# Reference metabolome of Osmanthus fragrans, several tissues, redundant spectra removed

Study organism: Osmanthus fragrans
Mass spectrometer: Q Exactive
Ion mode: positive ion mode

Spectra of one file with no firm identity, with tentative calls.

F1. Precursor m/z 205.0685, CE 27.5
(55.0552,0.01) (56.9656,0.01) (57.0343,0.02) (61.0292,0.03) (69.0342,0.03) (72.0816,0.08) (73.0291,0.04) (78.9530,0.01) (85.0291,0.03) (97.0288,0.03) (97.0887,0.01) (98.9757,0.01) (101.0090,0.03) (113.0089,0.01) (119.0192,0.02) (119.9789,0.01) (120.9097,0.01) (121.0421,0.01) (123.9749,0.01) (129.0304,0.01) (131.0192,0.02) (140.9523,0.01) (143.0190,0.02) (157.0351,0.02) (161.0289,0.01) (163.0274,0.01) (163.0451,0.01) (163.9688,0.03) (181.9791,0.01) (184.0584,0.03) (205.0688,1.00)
Low-mass fragments fit 69.0342 C4H5O+. No confident formula. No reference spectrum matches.

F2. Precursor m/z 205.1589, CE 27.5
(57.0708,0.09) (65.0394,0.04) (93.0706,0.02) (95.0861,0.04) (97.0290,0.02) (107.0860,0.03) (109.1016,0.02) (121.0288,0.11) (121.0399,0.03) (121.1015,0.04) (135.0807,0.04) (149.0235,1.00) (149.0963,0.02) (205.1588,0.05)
Ion formula C14H21O+; adduct and structure open. Some main peaks are unassigned, so the spectrum may be mixed.

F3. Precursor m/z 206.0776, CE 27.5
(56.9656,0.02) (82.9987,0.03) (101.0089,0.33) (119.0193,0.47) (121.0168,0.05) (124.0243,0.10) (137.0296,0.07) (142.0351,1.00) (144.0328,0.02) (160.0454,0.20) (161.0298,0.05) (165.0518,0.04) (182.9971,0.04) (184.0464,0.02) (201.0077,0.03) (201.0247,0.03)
Probably not a sample metabolite as such: magnesium adduct ion, MgC8H12N3O2+.

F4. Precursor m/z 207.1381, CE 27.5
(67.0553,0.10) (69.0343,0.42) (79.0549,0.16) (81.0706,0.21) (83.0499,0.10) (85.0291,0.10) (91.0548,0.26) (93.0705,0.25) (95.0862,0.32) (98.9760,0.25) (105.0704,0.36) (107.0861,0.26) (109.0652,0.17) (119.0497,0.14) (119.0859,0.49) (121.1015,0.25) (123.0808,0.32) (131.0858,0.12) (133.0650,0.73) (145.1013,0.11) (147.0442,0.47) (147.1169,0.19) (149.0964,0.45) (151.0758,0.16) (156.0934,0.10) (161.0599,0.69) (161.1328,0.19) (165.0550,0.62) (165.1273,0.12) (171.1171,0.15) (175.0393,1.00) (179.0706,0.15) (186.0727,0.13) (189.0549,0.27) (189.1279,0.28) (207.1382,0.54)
Ion formula C13H19O2+; adduct and structure open.
Assigned peaks: 67.0553 C5H7+; 69.0343 C4H5O+; 79.0549 C6H7+; 81.0706 C6H9+; 83.0499 C5H7O+; 85.0291 C4H5O2+; 91.0548 C7H7+; 93.0705 C7H9+; 95.0862 C7H11+; 105.0704 C8H9+; 107.0861 C8H11+; 109.0652 C7H9O+ loss of C6H10O; 119.0497 C8H7O+ loss of C5H12O; 119.0859 C9H11+ loss of C4H8O2; 121.1015 C9H13+ loss of C4H6O2; 123.0808 C8H11O+ loss of C5H8O; 131.0858 C10H11+ loss of C3H8O2; 133.0650 C9H9O+ loss of C4H10O; 145.1013 C11H13+ loss of C2H6O2; 147.1169 C11H15+ loss of C2H4O2; 149.0964 C10H13O+ loss of C3H6O; 151.0758 C9H11O2+ loss of C4H8; 161.1328 C12H17+ loss of CH2O2; 165.1273 C11H17O+ loss of C2H2O; 171.1171 C13H15+ loss of 2 H2O; 189.1279 C13H17O+ loss of H2O; 207.1382 C13H19O2+ (precursor)
Possible structures for C13H18O2 [M+H]+ (probability): CC1=CCC2(O1)C(C)=CC(=O)CC2(C)C (0.13); 4-Oxo-b-ionone, CC(=O)C=CC1=C(C)C(=O)CCC1(C)C (0.08); CC(=O)C=CC12OC1(C)C=CCC2(C)C (0.06); not listed (0.73)

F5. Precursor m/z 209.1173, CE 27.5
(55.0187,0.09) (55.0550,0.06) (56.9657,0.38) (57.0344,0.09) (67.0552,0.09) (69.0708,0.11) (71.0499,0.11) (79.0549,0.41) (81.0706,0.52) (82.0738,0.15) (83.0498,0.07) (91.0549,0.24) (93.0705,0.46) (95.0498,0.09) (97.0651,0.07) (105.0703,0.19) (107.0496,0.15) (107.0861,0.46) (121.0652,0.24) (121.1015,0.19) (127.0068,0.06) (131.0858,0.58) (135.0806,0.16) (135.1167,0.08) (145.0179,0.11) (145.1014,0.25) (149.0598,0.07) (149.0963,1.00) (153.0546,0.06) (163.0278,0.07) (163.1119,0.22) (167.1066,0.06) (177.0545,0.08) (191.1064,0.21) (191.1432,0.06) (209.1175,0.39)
Tentatively 12-hydroxyjasmonic acid, O=C(O)CC1CCC(=O)C1CC=CCCO or a related isomer (C12H18O4, [M+H-H2O]+).
Assigned peaks: 55.0187 C3H3O+; 55.0550 C4H7+; 57.0344 C3H5O+; 67.0552 C5H7+; 69.0708 C5H9+; 71.0499 C4H7O+; 79.0549 C6H7+; 81.0706 C6H9+; 83.0498 C5H7O+; 91.0549 C7H7+; 93.0705 C7H9+; 95.0498 C6H7O+; 97.0651 C6H9O+; 105.0703 C8H9+; 107.0496 C7H7O+; 107.0861 C8H11+; 121.0652 C8H9O+ loss of C4H8O2; 121.1015 C9H13+ loss of C3H4O3; 131.0858 C10H11+ loss of C2H6O3; 135.0806 C9H11O+ loss of C3H6O2; 135.1167 C10H15+ loss of C2H2O3; 145.1014 C11H13+ loss of CH2O2 + H2O; 149.0598 C9H9O2+ loss of C3H8O; 149.0963 C10H13O+ loss of C2H4O2; 153.0546 C8H9O3+ loss of C4H8; 163.1119 C11H15O+ loss of CH2O2; 167.1066 C10H15O2+ loss of C2H2O; 191.1064 C12H15O2+ loss of H2O; 209.1175 C12H17O3+ (precursor)
Possible structures for C12H18O4 [M+H-H2O]+ (probability): 12-hydroxyjasmonic acid, O=C(O)CC1CCC(=O)C1CC=CCCO (0.22); 4'-hydroxyjasmonic acid, CC(O)C=CCC1C(=O)CCC1CC(=O)O (0.06); not listed (0.72)

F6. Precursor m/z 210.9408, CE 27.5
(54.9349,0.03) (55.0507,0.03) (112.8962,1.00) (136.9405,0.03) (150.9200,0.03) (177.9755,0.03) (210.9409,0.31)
Likely inorganic or metal-containing ion.

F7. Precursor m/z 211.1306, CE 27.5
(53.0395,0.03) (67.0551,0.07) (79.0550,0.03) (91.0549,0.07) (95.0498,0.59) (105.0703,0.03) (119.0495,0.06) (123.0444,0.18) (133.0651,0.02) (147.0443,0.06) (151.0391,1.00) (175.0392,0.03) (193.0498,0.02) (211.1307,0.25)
No confident formula. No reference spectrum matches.

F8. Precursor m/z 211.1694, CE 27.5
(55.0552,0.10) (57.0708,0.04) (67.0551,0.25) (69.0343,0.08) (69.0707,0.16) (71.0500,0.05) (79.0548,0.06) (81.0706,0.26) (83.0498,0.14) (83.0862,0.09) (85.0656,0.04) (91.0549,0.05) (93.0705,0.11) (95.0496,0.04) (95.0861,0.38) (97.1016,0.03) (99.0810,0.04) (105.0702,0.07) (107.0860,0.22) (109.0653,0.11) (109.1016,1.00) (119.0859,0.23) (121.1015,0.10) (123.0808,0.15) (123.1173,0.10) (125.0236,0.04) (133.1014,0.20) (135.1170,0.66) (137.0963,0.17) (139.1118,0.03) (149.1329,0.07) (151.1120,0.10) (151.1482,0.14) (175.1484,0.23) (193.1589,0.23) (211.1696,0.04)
Likely formula C13H22O2 ([M+H]+, ion C13H23O2+).
Assigned peaks: 55.0552 C4H7+; 57.0708 C4H9+; 67.0551 C5H7+; 69.0343 C4H5O+; 69.0707 C5H9+; 71.0500 C4H7O+; 79.0548 C6H7+; 81.0706 C6H9+; 83.0498 C5H7O+; 83.0862 C6H11+; 91.0549 C7H7+; 93.0705 C7H9+; 95.0861 C7H11+; 99.0810 C6H11O+; 105.0702 C8H9+; 107.0860 C8H11+; 109.0653 C7H9O+; 109.1016 C8H13+; 121.1015 C9H13+ loss of C4H10O2; 123.0808 C8H11O+ loss of C5H12O; 123.1173 C9H15+ loss of C4H8O2; 133.1014 C10H13+ loss of C3H10O2; 135.1170 C10H15+ loss of C3H8O2; 137.0963 C9H13O+ loss of C4H10O; 149.1329 C11H17+ loss of C2H6O2; 151.1120 C10H15O+ loss of C3H8O; 151.1482 C11H19+ loss of C2H4O2; 175.1484 C13H19+ loss of 2 H2O; 193.1589 C13H21O+ loss of H2O; 211.1696 C13H23O2+ (precursor)

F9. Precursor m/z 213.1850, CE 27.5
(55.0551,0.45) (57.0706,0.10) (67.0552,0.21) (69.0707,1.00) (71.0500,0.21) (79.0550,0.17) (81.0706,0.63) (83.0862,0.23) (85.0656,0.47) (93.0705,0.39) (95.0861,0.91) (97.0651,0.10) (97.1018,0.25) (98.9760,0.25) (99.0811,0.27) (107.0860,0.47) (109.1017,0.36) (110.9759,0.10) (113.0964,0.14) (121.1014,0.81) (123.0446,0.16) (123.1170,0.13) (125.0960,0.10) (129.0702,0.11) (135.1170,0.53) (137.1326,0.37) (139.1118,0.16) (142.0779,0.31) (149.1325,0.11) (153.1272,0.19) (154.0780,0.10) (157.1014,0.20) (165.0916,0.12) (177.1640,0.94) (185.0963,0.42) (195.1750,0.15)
Likely formula C13H24O2 ([M+H]+, ion C13H25O2+).
Assigned peaks: 55.0551 C4H7+; 57.0706 C4H9+; 67.0552 C5H7+; 69.0707 C5H9+; 71.0500 C4H7O+; 79.0550 C6H7+; 81.0706 C6H9+; 83.0862 C6H11+; 85.0656 C5H9O+; 93.0705 C7H9+; 95.0861 C7H11+; 97.0651 C6H9O+; 97.1018 C7H13+; 99.0811 C6H11O+; 107.0860 C8H11+; 109.1017 C8H13+; 113.0964 C7H13O+; 123.1170 C9H15+ loss of C4H10O2; 125.0960 C8H13O+ loss of C5H12O; 135.1170 C10H15+ loss of C3H10O2; 137.1326 C10H17+ loss of C3H8O2; 139.1118 C9H15O+ loss of C4H10O; 149.1325 C11H17+ loss of C2H8O2; 153.1272 C10H17O+ loss of C3H8O; 177.1640 C13H21+ loss of 2 H2O; 195.1750 C13H23O+ loss of H2O

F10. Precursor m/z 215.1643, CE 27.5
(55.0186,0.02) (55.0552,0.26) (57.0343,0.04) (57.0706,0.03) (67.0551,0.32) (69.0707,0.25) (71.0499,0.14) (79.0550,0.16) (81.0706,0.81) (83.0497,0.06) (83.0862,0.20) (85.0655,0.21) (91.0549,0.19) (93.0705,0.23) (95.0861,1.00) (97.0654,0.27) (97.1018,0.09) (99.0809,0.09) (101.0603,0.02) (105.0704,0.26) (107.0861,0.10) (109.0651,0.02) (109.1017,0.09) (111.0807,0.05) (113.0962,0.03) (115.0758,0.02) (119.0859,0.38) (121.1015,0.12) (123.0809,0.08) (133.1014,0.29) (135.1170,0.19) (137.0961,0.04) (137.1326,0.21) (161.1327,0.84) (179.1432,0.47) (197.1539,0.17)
Likely formula C12H22O3 ([M+H]+, ion C12H23O3+).
Assigned peaks: 55.0552 C4H7+; 67.0551 C5H7+; 69.0707 C5H9+; 71.0499 C4H7O+; 79.0550 C6H7+; 81.0706 C6H9+; 83.0497 C5H7O+; 83.0862 C6H11+; 85.0655 C5H9O+; 91.0549 C7H7+; 93.0705 C7H9+; 95.0861 C7H11+; 97.0654 C6H9O+; 97.1018 C7H13+; 99.0809 C6H11O+; 105.0704 C8H9+; 107.0861 C8H11+; 109.1017 C8H13+; 111.0807 C7H11O+; 119.0859 C9H11+ loss of C3H12O3; 121.1015 C9H13+ loss of C3H10O3; 133.1014 C10H13+ loss of C2H10O3; 135.1170 C10H15+ loss of C2H8O3; 137.0961 C9H13O+ loss of C3H10O2; 137.1326 C10H17+ loss of C2H6O3; 161.1327 C12H17+ loss of 3 H2O; 179.1432 C12H19O+ loss of 2 H2O; 197.1539 C12H21O2+ loss of H2O

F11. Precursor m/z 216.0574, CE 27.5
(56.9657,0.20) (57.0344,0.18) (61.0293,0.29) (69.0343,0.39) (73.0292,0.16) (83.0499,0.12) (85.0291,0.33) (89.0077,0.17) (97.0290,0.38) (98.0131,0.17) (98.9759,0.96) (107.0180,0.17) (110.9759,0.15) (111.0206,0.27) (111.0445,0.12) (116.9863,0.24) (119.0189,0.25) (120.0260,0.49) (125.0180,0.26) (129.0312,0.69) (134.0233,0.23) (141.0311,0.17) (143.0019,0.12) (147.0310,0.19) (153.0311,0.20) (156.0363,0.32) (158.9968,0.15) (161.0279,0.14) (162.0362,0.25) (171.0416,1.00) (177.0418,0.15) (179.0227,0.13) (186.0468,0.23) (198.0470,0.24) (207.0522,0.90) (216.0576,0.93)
Neutral losses: H2O to 198.0470, CH2O to 186.0468, C2H4O2 to 156.0363. No confident formula. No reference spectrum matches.

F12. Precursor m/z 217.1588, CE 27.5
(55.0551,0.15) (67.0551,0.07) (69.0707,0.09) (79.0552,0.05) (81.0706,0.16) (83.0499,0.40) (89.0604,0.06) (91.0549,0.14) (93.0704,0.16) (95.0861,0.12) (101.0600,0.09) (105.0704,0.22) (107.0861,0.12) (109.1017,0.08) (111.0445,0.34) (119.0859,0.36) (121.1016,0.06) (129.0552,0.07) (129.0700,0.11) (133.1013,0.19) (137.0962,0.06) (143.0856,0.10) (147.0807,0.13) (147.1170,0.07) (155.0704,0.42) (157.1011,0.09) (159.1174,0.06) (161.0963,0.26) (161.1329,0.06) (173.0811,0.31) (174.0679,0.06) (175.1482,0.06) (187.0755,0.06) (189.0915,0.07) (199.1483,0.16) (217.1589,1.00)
Ion formula C15H21O+; adduct and structure open.
Assigned peaks: 55.0551 C4H7+; 67.0551 C5H7+; 69.0707 C5H9+; 79.0552 C6H7+; 81.0706 C6H9+; 83.0499 C5H7O+; 91.0549 C7H7+; 93.0704 C7H9+; 95.0861 C7H11+; 105.0704 C8H9+; 107.0861 C8H11+; 109.1017 C8H13+; 119.0859 C9H11+ loss of C6H10O; 121.1016 C9H13+ loss of C6H8O; 129.0700 C10H9+ loss of C5H12O; 133.1013 C10H13+ loss of C5H8O; 137.0962 C9H13O+ loss of C6H8; 143.0856 C11H11+ loss of C4H10O; 147.0807 C10H11O+ loss of C5H10; 147.1170 C11H15+ loss of C4H6O; 157.1011 C12H13+ loss of C3H8O; 159.1174 C12H15+ loss of C3H6O; 161.0963 C11H13O+ loss of C4H8; 161.1329 C12H17+ loss of C3H4O; 175.1482 C13H19+ loss of C2H2O; 199.1483 C15H19+ loss of H2O; 217.1589 C15H21O+ (precursor)

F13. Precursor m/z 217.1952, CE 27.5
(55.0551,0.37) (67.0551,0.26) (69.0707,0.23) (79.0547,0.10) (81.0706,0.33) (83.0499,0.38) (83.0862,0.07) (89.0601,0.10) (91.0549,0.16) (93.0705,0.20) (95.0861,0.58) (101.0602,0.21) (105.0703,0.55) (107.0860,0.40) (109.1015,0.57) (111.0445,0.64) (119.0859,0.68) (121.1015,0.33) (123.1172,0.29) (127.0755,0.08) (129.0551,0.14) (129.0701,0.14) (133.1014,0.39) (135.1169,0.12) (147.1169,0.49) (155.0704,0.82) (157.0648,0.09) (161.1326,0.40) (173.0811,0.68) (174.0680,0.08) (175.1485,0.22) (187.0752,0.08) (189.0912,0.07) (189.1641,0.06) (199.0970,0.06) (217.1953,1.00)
Ion formula probably C16H25+.
Assigned peaks: 55.0551 C4H7+; 67.0551 C5H7+; 69.0707 C5H9+; 79.0547 C6H7+; 81.0706 C6H9+; 83.0862 C6H11+; 91.0549 C7H7+; 93.0705 C7H9+; 95.0861 C7H11+; 105.0703 C8H9+; 107.0860 C8H11+; 109.1015 C8H13+; 119.0859 C9H11+ loss of C7H14; 121.1015 C9H13+ loss of C7H12; 123.1172 C9H15+ loss of C7H10; 133.1014 C10H13+ loss of C6H12; 135.1169 C10H15+ loss of C6H10; 147.1169 C11H15+ loss of C5H10; 161.1326 C12H17+ loss of C4H8; 175.1485 C13H19+ loss of C3H6; 189.1641 C14H21+ loss of C2H4; 217.1953 C16H25+ (precursor)

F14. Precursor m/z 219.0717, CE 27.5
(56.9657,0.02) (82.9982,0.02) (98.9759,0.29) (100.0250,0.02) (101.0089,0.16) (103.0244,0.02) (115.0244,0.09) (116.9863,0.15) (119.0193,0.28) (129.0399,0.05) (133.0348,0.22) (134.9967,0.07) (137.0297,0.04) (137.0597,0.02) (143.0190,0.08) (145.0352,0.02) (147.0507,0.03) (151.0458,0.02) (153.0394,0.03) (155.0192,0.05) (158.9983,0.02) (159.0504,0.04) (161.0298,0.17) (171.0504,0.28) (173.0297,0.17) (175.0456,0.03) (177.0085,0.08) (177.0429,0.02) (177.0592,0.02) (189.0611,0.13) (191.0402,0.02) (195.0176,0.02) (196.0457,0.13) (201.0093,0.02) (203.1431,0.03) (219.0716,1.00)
Neutral losses: CH2O to 189.0611, C2H6O to 173.0297, C2H4O2 to 159.0504. No confident formula. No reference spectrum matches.

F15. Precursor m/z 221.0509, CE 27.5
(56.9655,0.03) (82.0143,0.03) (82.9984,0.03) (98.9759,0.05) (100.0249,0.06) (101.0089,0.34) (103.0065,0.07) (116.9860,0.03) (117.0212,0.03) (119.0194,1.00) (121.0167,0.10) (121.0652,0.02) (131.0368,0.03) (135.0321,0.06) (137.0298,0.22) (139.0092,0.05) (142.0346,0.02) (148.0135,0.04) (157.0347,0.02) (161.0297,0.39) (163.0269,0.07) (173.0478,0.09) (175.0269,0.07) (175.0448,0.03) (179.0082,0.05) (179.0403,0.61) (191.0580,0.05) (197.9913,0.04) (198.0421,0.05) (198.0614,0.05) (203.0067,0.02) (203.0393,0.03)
Neutral losses: C2H2O to 179.0403, C2H4O2 to 161.0297. No confident formula. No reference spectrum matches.

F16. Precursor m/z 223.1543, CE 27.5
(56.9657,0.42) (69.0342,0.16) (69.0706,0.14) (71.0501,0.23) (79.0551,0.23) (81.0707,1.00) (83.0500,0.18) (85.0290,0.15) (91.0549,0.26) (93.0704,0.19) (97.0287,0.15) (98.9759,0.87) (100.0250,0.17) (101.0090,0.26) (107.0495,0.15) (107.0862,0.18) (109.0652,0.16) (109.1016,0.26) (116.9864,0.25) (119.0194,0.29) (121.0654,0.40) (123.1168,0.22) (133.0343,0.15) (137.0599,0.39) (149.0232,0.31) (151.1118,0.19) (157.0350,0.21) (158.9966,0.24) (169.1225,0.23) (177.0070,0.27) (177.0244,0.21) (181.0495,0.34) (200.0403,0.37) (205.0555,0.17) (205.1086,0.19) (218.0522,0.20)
Neutral losses: 3 H2O to 169.1225. No confident formula. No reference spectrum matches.
